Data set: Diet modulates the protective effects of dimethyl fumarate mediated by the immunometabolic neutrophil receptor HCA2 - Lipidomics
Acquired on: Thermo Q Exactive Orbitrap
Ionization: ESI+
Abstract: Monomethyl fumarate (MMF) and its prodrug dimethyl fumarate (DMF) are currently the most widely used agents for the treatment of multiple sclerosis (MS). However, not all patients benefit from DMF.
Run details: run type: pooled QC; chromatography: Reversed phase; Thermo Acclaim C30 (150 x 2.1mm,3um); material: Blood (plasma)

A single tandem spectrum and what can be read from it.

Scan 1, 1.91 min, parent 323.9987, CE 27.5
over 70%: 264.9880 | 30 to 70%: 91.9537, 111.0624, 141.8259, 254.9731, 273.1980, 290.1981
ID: Reads as inorganic or metal-containing ion.
